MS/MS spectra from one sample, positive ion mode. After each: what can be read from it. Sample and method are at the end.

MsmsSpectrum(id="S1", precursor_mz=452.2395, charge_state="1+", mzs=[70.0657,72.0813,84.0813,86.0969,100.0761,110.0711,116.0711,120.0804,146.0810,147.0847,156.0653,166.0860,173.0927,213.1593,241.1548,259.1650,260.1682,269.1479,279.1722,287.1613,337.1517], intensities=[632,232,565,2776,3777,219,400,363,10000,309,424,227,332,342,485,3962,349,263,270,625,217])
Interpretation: Ion C22H34N3O7+, likely [M+H]+ of C22H33N3O7; structure open. Likely class: Carboxylic acids and derivatives. Estimated probability 0.90. RT 3.0 min.
Annotated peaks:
- 287.1613: C13H23N2O5+
- 259.1650: C12H23N2O4+
- 241.1548: C12H21N2O3+
- 156.0653: C7H10NO3+
- 146.0810: C6H12NO3+
- 116.0711: C5H10NO2+
- 100.0761: C5H10NO+
- 86.0969: C5H12N+
- 84.0813: C5H10N+
- 70.0657: C4H8N+

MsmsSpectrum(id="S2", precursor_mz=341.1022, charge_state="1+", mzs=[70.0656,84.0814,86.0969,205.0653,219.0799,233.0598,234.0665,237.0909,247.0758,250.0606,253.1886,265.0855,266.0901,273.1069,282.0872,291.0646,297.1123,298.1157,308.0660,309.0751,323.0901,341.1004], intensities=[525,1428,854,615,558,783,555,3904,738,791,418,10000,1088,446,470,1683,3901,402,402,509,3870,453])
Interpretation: Neutral losses: CO2 to 297.1123. Fragments with one fitting formula: 86.0969 C5H12N+, 84.0814 C5H10N+, 70.0656 C4H8N+. RT 3.1 min.

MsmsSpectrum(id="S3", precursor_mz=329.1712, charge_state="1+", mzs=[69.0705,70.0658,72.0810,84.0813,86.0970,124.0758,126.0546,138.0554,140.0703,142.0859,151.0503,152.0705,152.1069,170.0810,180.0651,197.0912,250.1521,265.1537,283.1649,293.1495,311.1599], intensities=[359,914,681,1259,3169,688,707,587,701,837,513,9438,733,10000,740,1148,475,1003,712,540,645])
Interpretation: Ion C15H25N2O6+, likely [M+H]+ of C15H24N2O6; structure open. Likely class: Carboxylic acids and derivatives. Estimated probability 0.88. RT 2.9 min.
Annotated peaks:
- 311.1599: C15H23N2O5+ (H2O lost)
- 293.1495: C15H21N2O4+ (2 H2O lost)
- 283.1649: C14H23N2O4+ (CH2O2 lost)
- 180.0651: C9H10NO3+
- 170.0810: C8H12NO3+
- 152.1069: C9H14NO+
- 152.0705: C8H10NO2+
- 151.0503: C7H7N2O2+
- 142.0859: C7H12NO2+
- 140.0703: C7H10NO2+
- 138.0554: C7H8NO2+
- 126.0546: C6H8NO2+
- 124.0758: C7H10NO+
- 86.0970: C5H12N+
- 84.0813: C5H10N+
- 72.0810: C4H10N+
- 70.0658: C4H8N+

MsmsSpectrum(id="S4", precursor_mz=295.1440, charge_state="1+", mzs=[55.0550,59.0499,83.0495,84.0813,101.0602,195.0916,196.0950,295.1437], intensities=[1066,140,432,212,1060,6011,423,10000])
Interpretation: Tentatively 5-(2-phenylbenzimidazol-1-yl)pentanoic acid, O=C(O)CCCCn1c(-c2ccccc2)nc2ccccc21 (C18H18N2O2, [M+H]+). Estimated probability 0.62. RT 3.0 min.
Chance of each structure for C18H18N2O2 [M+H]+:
- 5-(2-phenylbenzimidazol-1-yl)pentanoic acid, O=C(O)CCCCn1c(-c2ccccc2)nc2ccccc21 (0.62)
- 5-(acridin-9-ylamino)pentanoic acid, O=C(O)CCCCNc1c2ccccc2nc2ccccc12 (0.03)
- none of these (0.35)
Annotated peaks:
- 295.1437: C18H19N2O2+ precursor
- 195.0916: C13H11N2+
- 101.0602: C5H9O2+
- 83.0495: C5H7O+
- 55.0550: C4H7+

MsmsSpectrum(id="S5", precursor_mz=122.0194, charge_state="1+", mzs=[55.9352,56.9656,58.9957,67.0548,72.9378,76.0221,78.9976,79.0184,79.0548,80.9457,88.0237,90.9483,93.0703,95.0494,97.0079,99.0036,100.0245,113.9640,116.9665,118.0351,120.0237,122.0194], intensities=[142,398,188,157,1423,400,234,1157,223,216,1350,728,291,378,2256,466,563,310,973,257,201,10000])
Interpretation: Reads as inorganic or metal-containing ion. This scan alone may not settle the call. Estimated probability 0.78. RT 3.1 min.

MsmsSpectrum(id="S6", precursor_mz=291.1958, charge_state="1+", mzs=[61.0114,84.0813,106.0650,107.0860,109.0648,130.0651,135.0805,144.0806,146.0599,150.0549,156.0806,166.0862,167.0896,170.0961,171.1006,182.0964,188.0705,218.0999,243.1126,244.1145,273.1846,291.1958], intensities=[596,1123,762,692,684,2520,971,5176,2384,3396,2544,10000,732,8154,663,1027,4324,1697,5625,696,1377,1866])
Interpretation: Fragments with one fitting formula: 135.0805 C9H11O+, 109.0648 C7H9O+, 107.0860 C8H11+, 84.0813 C5H10N+. RT 3.1 min.

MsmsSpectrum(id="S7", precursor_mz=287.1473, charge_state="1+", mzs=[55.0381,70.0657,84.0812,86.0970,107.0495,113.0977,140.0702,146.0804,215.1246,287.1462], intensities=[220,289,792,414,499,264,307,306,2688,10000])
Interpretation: Fragments with one fitting formula: 107.0495 C7H7O+, 86.0970 C5H12N+, 84.0812 C5H10N+, 70.0657 C4H8N+. Commonly read as 86.0970 (leucine or isoleucine immonium), 84.0812 (lysine or pipecolate immonium), though other structures fit. RT 2.9 min.

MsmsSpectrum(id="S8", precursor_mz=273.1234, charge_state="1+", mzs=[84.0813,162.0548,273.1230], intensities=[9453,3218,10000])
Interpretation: Tentative composition C15H17N2O3+. Estimated probability 0.64. RT 3.0 min.
Annotated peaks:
- 273.1230: C15H17N2O3+ precursor
- 162.0548: C9H8NO2+
- 84.0813: C5H10N+

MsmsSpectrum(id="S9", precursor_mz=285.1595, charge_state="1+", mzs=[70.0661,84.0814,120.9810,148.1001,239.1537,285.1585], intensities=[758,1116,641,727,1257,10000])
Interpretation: Ion C17H21N2O2+, likely [M+H]+ of C17H20N2O2; structure open. Estimated probability 0.78. RT 3.0 min.
Annotated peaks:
- 285.1585: C17H21N2O2+ precursor
- 239.1537: C16H19N2+ (CH2O2 lost)
- 148.1001: C9H12N2+•
- 84.0814: C5H10N+
- 70.0661: C4H8N+

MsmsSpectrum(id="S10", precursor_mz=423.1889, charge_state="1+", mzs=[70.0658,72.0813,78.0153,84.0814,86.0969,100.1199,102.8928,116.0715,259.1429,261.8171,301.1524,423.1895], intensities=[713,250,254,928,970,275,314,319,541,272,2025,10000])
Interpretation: Tentative composition C22H28N2NaO5+. Estimated probability 0.54. RT 3.1 min.
Annotated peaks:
- 423.1895: C22H28N2NaO5+ precursor
- 301.1524: C15H22N2NaO3+
- 259.1429: C13H20N2NaO2+
- 116.0715: C5H10NO2+
- 86.0969: C5H12N+
- 84.0814: C5H10N+
- 72.0813: C4H10N+
- 70.0658: C4H8N+

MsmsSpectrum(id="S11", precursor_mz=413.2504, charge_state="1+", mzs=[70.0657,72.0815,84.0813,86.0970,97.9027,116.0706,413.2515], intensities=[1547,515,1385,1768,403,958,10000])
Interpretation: Fragments with one fitting formula: 116.0706 C5H10NO2+, 86.0970 C5H12N+, 84.0813 C5H10N+, 72.0815 C4H10N+, 70.0657 C4H8N+. Commonly read as 86.0970 (leucine or isoleucine immonium), 84.0813 (lysine or pipecolate immonium), 70.0657 (proline immonium), though other structures fit. RT 2.9 min.

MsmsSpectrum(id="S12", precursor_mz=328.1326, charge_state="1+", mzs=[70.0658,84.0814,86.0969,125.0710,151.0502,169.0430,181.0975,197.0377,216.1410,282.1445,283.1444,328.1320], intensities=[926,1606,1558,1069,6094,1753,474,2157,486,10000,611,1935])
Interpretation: Ranked ion formulas (unconfirmed): C14H22N3O4S+, score 0.57. If right, neutral C14H21N3O4S, [M+H]+. Under C14H22N3O4S+: fragment formulas: 282.1445 C13H20N3O4+, 216.1410 C11H22NOS+, 197.0377 C8H9N2O2S+, 181.0975 C9H13N2O2+, 169.0430 C7H9N2OS+, 151.0502 C7H7N2O2+, 125.0710 C6H9N2O+, 86.0969 C5H12N+, 84.0814 C5H10N+, 70.0658 C4H8N+. RT 3.0 min.

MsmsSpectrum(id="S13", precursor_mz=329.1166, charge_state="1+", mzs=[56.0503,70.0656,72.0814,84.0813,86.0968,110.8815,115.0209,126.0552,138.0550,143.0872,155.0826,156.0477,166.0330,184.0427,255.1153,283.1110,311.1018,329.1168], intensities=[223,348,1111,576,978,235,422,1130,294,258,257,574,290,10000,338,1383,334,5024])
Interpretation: Tentative composition C14H21N2O5S+. Estimated probability 0.62. RT 3.1 min.
Annotated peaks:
- 329.1168: C14H21N2O5S+ precursor
- 283.1110: C13H19N2O3S+ (CH2O2 lost)
- 184.0427: C8H10NO2S+
- 156.0477: C7H10NOS+
- 126.0552: C6H8NO2+
- 115.0209: C5H7OS+
- 86.0968: C5H12N+
- 84.0813: C5H10N+
- 72.0814: C4H10N+

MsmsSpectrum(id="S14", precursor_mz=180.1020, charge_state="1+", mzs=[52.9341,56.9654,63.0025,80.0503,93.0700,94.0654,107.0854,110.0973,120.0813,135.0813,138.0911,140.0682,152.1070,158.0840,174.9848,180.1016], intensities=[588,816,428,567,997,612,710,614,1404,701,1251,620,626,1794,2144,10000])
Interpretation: Tentative composition C10H14NO2+. Estimated probability 0.76. RT 3.0 min.
Chance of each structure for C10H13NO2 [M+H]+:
- 7-methyl-1,3,4,6,7,8-hexahydroquinoline-2,5-dione, CC1CC(=O)C2=C(C1)NC(=O)CC2 (0.10)
- none of these (0.90)
Annotated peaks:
- 180.1016: C10H14NO2+ precursor
- 152.1070: C9H14NO+ (CO lost)
- 138.0911: C8H12NO+ (C2H2O lost)
- 135.0813: C9H11O+ (CH3NO lost)
- 120.0813: C8H10N+ (C2H4O2 lost)
- 110.0973: C7H12N+ (C3H2O2 lost)
- 107.0854: C8H11+ (C2H3NO2 lost)
- 94.0654: C6H8N+ (C4H6O2 lost)
- 93.0700: C7H9+ (C3H5NO2 lost)
- 80.0503: C5H6N+

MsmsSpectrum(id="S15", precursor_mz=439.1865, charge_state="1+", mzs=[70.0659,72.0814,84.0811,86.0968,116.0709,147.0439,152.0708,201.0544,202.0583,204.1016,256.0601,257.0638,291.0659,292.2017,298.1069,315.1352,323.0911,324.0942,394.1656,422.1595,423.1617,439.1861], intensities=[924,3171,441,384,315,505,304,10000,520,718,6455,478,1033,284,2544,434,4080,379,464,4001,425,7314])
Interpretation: Ion C24H27N2O6+, likely [M+H]+ of C24H26N2O6; structure open. Estimated probability 0.86. RT 3.0 min.
Annotated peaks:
- 439.1861: C24H27N2O6+ precursor
- 422.1595: C24H24NO6+ (NH3 lost)
- 394.1656: C23H24NO5+ (CH3NO lost)
- 323.0911: C19H15O5+
- 315.1352: C17H19N2O4+
- 298.1069: C17H16NO4+
- 291.0659: C18H11O4+
- 256.0601: C14H10NO4+
- 204.1016: C12H14NO2+
- 201.0544: C12H9O3+
- 147.0439: C9H7O2+
- 84.0811: C5H10N+
- 72.0814: C4H10N+
- 70.0659: C4H8N+

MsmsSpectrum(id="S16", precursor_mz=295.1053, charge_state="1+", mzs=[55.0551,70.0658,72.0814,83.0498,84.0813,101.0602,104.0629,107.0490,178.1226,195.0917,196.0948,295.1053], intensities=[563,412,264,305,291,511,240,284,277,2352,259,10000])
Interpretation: Ion C15H16N2NaO3+, likely [M+Na]+ of C15H16N2O3; structure open. Another ion of the same compound would help confirm this. Estimated probability 0.82. RT 3.0 min.
Annotated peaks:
- 295.1053: C15H16N2NaO3+ precursor
- 195.0917: C13H11N2+
- 107.0490: C7H7O+
- 104.0629: C8H8+•
- 101.0602: C5H9O2+
- 84.0813: C5H10N+
- 83.0498: C5H7O+
- 72.0814: C4H10N+
- 70.0658: C4H8N+
- 55.0551: C4H7+

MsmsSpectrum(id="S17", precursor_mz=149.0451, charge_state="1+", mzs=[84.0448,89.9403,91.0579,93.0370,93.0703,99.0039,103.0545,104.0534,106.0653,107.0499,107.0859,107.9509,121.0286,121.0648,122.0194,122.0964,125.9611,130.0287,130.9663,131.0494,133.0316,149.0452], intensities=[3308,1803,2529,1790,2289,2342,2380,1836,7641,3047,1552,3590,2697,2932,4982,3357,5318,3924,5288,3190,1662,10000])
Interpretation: Fragments with one fitting formula: 84.0448 C4H6NO+. Commonly read as 84.0448 (glutamate or glutamine fragment), though other structures fit. RT 2.9 min.

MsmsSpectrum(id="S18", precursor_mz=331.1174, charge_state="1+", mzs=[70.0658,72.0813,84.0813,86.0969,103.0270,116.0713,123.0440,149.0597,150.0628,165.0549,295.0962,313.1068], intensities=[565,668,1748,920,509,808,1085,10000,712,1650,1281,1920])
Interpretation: Neutral losses: H2O to 313.1068, 2 H2O to 295.0962. Fragments with one fitting formula: 116.0713 C5H10NO2+, 86.0969 C5H12N+, 84.0813 C5H10N+, 72.0813 C4H10N+, 70.0658 C4H8N+. Commonly read as 84.0813 (lysine or pipecolate immonium), though other structures fit. Ranked ion formulas (unconfirmed): C10H25N2O6P2+, score 0.24. RT 3.0 min.

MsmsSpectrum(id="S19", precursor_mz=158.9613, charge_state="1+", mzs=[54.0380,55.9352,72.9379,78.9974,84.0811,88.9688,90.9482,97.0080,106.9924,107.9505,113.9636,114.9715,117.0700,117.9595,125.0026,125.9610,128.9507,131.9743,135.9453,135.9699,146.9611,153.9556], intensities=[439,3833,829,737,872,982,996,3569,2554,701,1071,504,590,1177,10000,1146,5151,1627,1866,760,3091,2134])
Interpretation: Reads as inorganic or metal-containing ion. Estimated probability 0.80. RT 3.1 min.

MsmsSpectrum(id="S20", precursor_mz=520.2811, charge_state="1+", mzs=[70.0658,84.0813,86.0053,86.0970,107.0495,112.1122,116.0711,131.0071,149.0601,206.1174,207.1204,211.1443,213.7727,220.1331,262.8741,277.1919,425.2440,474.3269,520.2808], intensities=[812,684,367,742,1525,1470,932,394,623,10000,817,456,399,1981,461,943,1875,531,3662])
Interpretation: Ion C22H42N5O7S+, likely [M+H]+ of C22H41N5O7S; structure open. This scan alone may not settle the call. Estimated probability 0.83. RT 3.0 min.
Annotated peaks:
- 520.2808: C22H42N5O7S+ precursor
- 425.2440: C17H37N4O6S+ (C5H5NO lost)
- 277.1919: C16H25N2O2+
- 220.1331: C13H18NO2+
- 211.1443: C11H19N2O2+
- 206.1174: C12H16NO2+
- 149.0601: C9H9O2+
- 116.0711: C5H10NO2+
- 112.1122: C7H14N+
- 107.0495: C7H7O+
- 86.0970: C5H12N+
- 84.0813: C5H10N+
- 70.0658: C4H8N+

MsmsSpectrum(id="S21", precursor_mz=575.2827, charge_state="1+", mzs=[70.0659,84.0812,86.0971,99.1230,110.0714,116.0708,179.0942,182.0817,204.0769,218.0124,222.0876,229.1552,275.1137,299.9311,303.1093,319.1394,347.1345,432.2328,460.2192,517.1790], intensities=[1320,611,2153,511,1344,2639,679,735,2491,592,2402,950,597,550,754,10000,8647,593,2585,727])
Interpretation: Fragments with one fitting formula: 116.0708 C5H10NO2+, 110.0714 C5H8N3+, 86.0971 C5H12N+, 84.0812 C5H10N+, 70.0659 C4H8N+. Commonly read as 86.0971 (leucine or isoleucine immonium), though other structures fit. RT 3.0 min.

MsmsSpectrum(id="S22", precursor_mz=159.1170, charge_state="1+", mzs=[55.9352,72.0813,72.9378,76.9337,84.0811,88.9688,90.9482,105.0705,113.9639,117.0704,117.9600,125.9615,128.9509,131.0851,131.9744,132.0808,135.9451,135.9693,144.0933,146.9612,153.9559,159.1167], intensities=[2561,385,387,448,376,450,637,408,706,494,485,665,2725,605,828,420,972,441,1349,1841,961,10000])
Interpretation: Neutral losses: C2H4 to 131.0851, C3H6 to 117.0704. Fragments with one fitting formula: 131.0851 C10H11+, 117.0704 C9H9+, 105.0705 C8H9+. RT 3.0 min.

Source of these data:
Species: Rattus norvegicus
MS platform: Q Exactive
Study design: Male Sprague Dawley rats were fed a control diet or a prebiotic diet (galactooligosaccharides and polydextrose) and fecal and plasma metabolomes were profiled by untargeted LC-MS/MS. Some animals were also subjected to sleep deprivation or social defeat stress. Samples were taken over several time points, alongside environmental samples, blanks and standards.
Strain: Sprague Dawley
Treatment: prebiotic diet (GOS and polydextrose)
Extract: methanol-water methanol-water (1:1)
Material: feces
Time: time point 1
Method: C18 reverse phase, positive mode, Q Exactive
Latitude and longitude as deposited: 42.06 N, 87.67 W
Title: ONR Primary - Stool and Plasma
Tags: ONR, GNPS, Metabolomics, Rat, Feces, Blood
